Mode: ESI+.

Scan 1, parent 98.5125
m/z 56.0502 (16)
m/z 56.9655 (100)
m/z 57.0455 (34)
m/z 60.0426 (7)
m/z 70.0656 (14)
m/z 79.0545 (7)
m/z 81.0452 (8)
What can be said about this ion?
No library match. No confident formula. Eluted at 471 s.

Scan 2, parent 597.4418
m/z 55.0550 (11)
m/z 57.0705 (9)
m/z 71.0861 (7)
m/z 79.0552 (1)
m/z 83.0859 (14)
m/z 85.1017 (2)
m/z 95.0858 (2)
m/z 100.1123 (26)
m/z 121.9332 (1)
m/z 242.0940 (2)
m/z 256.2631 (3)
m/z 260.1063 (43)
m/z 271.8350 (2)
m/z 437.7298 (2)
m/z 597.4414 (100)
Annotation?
Ion formula probably C40H57N2O2+. (p = 0.51). Eluted at 474 s.
Peak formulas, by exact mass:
55.0550 = C4H7+
57.0705 = C4H9+
71.0861 = C5H11+
83.0859 = C6H11+
85.1017 = C6H13+
95.0858 = C7H11+
100.1123 = C6H14N+
256.2631 = C16H34NO+
597.4414 = C40H57N2O2+ (precursor)

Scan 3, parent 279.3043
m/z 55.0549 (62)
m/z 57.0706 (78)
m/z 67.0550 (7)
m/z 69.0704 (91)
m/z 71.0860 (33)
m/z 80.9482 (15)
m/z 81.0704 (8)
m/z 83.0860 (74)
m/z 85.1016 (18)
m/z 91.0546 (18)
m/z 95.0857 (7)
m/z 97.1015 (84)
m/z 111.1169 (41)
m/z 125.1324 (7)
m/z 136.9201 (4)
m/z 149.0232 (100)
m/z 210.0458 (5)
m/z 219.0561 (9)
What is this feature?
The ion is C20H39+. (p = 1.00). Eluted at 474 s.
Structure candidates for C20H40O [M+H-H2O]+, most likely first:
phytol, CC(=CCO)CCCC(C)CCCC(C)CCCC(C)C (38%)
Isophytol, C=CC(C)(O)CCCC(C)CCCC(C)CCCC(C)C (6%)
1-methylcyclononadecan-1-ol, CC1(O)CCCCCCCCCCCCCCCCCC1 (4%)
2-methylnonadec-10-en-2-ol, CCCCCCCCC=CCCCCCCCC(C)(C)O (4%)
something else (48%)
Peak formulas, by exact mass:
55.0549 = C4H7+
57.0706 = C4H9+
67.0550 = C5H7+
69.0704 = C5H9+
71.0860 = C5H11+
81.0704 = C6H9+
83.0860 = C6H11+
85.1016 = C6H13+
95.0857 = C7H11+
97.1015 = C7H13+
111.1169 = C8H15+
125.1324 = C9H17+

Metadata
Instrument: Q Exactive Plus
Study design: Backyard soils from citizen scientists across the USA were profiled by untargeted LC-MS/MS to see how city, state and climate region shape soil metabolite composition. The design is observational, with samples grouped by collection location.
State: OK
Material: backyard soil
Extract: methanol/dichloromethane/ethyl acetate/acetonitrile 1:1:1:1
Setting: city: McLoud
Method: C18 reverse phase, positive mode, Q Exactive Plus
Project: Universtiy of Oklahoma USA soils 2019
Repository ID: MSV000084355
